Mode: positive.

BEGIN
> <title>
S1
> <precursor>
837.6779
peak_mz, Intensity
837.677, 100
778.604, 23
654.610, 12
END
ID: Likely the lipid SM 42:1;O2 (C47H95N2O6P, [M+Na]+). RT 505 s.
Fragment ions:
  837.677 C47H95N2NaO6P+ precursor
  778.604 C44H86NNaO6P+

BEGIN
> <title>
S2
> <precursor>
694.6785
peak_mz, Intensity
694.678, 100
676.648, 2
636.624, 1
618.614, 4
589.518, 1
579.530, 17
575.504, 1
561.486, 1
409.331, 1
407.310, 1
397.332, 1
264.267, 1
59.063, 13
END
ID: Likely inorganic or metal-containing ion. RT 524 s.

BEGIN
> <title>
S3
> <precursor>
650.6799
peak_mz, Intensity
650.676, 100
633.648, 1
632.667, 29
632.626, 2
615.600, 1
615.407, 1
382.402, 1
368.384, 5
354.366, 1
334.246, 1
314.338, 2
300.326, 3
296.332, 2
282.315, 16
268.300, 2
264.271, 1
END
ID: Formula candidates: C43H88NO2+, score 0.91. If right, neutral C43H87NO2, [M+H]+. Under C43H88NO2+: fragment formulas: 632.667 C43H86NO+, 300.326 C19H42NO+, 296.332 C20H42N+, 282.315 C19H40N+, 268.300 C18H38N+. RT 569 s.

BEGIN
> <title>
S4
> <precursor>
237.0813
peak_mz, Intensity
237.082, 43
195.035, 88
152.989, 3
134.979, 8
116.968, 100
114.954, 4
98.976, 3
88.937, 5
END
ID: Reads as calcium adduct ion (CaC8H21O3S+). RT 520 s.

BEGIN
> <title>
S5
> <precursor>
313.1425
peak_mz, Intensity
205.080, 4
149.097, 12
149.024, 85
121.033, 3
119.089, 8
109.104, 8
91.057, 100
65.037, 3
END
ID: Composition C19H21O4+; not identified further. This scan alone may not settle the call. RT 533 s.

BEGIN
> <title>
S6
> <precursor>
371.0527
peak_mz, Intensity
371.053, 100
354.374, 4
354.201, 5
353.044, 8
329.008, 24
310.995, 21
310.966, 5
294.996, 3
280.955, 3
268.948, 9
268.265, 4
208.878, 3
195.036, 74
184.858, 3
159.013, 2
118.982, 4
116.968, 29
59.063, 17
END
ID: Likely metal adduct ion. RT 528 s.

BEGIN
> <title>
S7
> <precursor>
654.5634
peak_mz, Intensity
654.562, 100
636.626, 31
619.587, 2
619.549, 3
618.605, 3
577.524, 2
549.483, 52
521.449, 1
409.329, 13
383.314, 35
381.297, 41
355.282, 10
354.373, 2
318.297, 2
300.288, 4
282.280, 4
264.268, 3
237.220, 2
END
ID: Composition C39H76NO6+; not identified further. This scan alone may not settle the call. RT 510 s.

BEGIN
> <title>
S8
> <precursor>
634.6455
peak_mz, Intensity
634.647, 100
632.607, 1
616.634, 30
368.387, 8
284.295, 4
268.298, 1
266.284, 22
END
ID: Composition C42H84NO2+; not identified further. RT 545 s.
Fragment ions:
  634.647 C42H84NO2+ precursor
  368.387 C24H50NO+
  284.295 C18H38NO+
  266.284 C18H36N+

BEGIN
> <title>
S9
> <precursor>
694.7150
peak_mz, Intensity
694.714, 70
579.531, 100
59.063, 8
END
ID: Likely inorganic or metal-containing ion. RT 562 s.

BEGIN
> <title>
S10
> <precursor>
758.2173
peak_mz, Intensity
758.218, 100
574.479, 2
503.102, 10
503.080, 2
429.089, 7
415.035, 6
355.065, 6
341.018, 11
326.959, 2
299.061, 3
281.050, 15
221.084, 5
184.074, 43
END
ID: Likely siloxane background ion. RT 521 s.

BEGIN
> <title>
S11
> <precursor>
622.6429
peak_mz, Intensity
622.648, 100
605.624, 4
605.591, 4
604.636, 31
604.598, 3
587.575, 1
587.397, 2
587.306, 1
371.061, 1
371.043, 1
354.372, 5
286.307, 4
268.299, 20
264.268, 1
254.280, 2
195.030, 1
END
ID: Likely formula C41H83NO2 ([M+H]+, ion C41H84NO2+). RT 553 s.
Fragment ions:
  622.648 C41H84NO2+ precursor
  605.624 C41H81O2+
  604.636 C41H82NO+
  354.372 C23H48NO+
  268.299 C18H38N+
Possible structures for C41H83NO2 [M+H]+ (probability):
  CCCCCCCCCCCCCCCCCCCCCCC(=O)NC(C)C(O)CCCCCCCCCCCCCCC (in silico), p=8%
  CCCCCCCCCCCCCCCCCCCCCCC(=O)NC(CO)CCCCCCCCCCCCCCCC (in silico), p=5%
  not listed, p=87%

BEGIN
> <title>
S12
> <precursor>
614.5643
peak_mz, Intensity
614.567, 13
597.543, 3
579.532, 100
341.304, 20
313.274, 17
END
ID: Best ion formula, uncertain: C37H76NO5+. RT 508 s.
Fragment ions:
  614.567 C37H76NO5+ precursor
  579.532 C37H71O4+
  341.304 C21H41O3+
  313.274 C19H37O3+

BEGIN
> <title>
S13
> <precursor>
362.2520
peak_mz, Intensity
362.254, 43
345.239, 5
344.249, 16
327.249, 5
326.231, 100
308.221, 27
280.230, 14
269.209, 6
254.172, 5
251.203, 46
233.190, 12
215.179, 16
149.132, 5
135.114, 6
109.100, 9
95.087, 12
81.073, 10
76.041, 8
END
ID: Best ion formula, uncertain: C18H36NO6+. This spectrum alone may not be enough to confirm it. RT 553 s.
Fragment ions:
  362.254 C18H36NO6+ precursor
  326.231 C18H32NO4+
  308.221 C18H30NO3+
  233.190 C16H25O+
  215.179 C16H23+
  149.132 C11H17+
  109.100 C8H13+
Possible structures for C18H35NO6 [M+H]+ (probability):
  O=C(O)CNC(=O)CCCCCCCC(O)C(O)CCCCCCO (in silico), p=10%
  not listed, p=90%

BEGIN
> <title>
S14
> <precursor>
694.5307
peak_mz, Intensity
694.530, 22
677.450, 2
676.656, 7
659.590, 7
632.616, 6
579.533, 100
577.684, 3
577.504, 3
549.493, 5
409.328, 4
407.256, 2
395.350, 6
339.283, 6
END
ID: Composition C37H77NO8P+; not identified further. RT 536 s.

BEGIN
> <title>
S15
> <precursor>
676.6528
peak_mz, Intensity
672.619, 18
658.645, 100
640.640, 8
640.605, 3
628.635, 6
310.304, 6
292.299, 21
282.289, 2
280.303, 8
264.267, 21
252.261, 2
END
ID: Composition C44H86NO3+; not identified further. This scan alone may not settle the call. RT 538 s.

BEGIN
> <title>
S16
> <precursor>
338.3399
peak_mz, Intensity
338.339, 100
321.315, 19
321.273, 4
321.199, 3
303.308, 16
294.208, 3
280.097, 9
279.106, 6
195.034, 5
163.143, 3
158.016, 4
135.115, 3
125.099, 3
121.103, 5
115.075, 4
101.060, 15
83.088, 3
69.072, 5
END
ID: Mass differences fit NH3 to 321.315. RT 503 s.

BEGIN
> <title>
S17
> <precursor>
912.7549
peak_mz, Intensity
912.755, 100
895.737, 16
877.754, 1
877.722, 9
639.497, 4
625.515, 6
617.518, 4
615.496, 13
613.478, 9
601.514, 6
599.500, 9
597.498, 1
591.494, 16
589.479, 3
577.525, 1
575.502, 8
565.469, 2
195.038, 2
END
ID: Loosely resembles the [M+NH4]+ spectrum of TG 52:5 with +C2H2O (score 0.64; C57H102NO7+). Mass differences fit NH3 to 895.737, H2O + NH3 to 877.722. RT 555 s.

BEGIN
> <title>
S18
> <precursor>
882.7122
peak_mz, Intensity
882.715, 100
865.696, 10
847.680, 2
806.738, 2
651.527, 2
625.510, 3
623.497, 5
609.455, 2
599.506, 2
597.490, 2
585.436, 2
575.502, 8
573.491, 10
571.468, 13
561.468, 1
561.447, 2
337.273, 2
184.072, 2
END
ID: Best ion formula, uncertain: C55H96NO7+. This scan alone may not settle the call. RT 565 s.
Fragment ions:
  882.715 C55H96NO7+ precursor
  865.696 C55H93O7+
  847.680 C55H91O6+
  651.527 C42H69NO4+•
  625.510 C40H67NO4+•
  609.455 C39H61O5+
  599.506 C39H67O4+
  597.490 C39H65O4+
  585.436 C36H59NO5+•
  575.502 C37H67O4+
  573.491 C37H65O4+
  561.468 C39H61O2+
  337.273 C21H37O3+
  184.072 C9H12O4+•

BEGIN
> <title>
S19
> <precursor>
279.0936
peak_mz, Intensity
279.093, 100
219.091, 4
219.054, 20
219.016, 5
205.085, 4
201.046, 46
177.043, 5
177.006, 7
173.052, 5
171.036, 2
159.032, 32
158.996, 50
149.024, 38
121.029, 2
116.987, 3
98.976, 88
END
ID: Composition C18H16OP+; not identified further. Much of the strong signal is not assigned to this ion. RT 528 s.

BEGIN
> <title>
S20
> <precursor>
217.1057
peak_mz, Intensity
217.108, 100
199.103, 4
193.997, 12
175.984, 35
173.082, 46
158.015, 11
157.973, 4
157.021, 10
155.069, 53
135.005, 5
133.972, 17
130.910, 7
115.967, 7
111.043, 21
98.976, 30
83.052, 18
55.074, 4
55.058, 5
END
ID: [M+H]+ of C10H16O5; best candidate, uncertain: Lactone G (AA-DEG), O=C1CCCCC(=O)OCCOCCO1. RT 571 s.

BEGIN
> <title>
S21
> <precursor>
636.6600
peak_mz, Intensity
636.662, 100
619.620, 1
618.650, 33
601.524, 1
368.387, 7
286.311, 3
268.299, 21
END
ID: Composition C42H86NO2+; not identified further. RT 564 s.

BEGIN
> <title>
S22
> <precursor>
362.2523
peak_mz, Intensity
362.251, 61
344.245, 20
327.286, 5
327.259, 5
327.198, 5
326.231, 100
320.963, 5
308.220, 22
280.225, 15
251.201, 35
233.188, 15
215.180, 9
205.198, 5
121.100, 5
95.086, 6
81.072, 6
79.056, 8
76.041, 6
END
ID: Formula candidates: C18H36NO6+, score 0.93. If right, neutral C18H35NO6, [M+H]+. Under C18H36NO6+: assigned ions: 344.245 C18H34NO5+, 326.231 C18H32NO4+, 251.201 C16H27O2+, 215.180 C16H23+, 95.086 C7H11+. Mass differences fit H2O to 344.245. RT 525 s.

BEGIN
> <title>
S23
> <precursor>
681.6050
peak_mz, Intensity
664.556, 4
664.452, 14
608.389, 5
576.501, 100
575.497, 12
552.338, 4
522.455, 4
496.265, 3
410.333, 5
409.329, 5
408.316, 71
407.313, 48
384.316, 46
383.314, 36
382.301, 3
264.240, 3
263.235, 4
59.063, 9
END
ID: Best ion formula, uncertain: C41H81N2O5+. This scan alone may not settle the call. RT 516 s.

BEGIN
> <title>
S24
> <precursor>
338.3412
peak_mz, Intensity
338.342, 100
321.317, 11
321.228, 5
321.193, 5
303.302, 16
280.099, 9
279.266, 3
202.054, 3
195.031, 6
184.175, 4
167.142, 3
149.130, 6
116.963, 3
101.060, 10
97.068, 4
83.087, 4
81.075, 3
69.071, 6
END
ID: Best ion formula, uncertain: C22H44NO+. RT 574 s.

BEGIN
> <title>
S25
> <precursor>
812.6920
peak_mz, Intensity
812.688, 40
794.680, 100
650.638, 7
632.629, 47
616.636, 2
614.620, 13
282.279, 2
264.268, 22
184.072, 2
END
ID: Composition C48H94NO8+; not identified further. RT 504 s.

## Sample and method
Species: Homo sapiens
Sample metadata: time: 3 months; treatment: aromatase inhibitor therapy; method: positive mode; material: serum; clinical group: no significant arthralgia, stayed on therapy
Dataset: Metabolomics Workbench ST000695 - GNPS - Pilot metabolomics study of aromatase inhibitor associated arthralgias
